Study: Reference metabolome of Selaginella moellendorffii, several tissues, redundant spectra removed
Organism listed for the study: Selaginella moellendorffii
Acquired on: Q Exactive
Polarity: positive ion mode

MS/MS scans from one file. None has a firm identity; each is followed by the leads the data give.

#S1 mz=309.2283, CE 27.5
67.0551 (4, C5H7+), 72.0816 (6, C4H10N+), 84.0563 (4, C3H6N3+), 95.0861 (21, C7H11+), 96.0561 (7, C4H6N3+), 114.0917 (36, C6H12NO+ loss of C10H17N3O), 150.1026 (6, C8H12N3+ loss of C8H17NO2), 167.1291 (16, C8H15N4+ loss of C8H14O2), 168.1131 (4, C8H14N3O+ loss of C8H15NO), 178.1339 (8, C10H16N3+ loss of C6H13NO2), 197.1397 (16, C9H17N4O+ loss of C7H12O), 209.1396 (32, C10H17N4O+ loss of C6H12O), 291.2177 (33, C16H27N4O+ loss of H2O), 309.2283 (100, precursor)
Which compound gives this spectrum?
C16H29N4O2+; most likely C16H28N4O2 as [M+H]+. No structure assigned. Estimated probability 0.84.

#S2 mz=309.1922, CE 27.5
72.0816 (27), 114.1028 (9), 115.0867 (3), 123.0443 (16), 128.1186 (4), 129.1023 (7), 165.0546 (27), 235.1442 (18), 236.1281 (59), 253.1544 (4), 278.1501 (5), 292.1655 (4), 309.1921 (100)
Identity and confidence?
Small ions: 129.1023 C6H13N2O+, 128.1186 C6H14N3+, 114.1028 C5H12N3+.

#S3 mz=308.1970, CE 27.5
72.0816 (55, C4H10N+), 75.0925 (4, C3H11N2+), 112.1124 (5, C7H14N+ loss of C9H12N2O3), 129.1389 (5, C7H17N2+ loss of C9H9NO3), 163.0390 (68, C9H7O3+ loss of C7H19N3), 178.0498 (5, C9H8NO3+ loss of C7H18N2), 220.0968 (100, C12H14NO3+ loss of C4H12N2), 237.1230 (6, C12H17N2O3+ loss of C4H9N), 291.1703 (15, C16H23N2O3+ loss of NH3), 308.1972 (77, precursor)
What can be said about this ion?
[M+H]+ of C16H25N3O3; best candidate, uncertain: N-caffeoylspermidine, NCCCCNCCCNC(=O)C=Cc1ccc(O)c(O)c1. Estimated probability 0.54.
Ranked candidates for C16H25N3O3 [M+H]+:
- N-caffeoylspermidine, NCCCCNCCCNC(=O)C=Cc1ccc(O)c(O)c1: 54%
- NCCCNCCCCNC(=O)C=Cc1ccc(O)c(O)c1 (in silico): 4%
- not listed: 42%
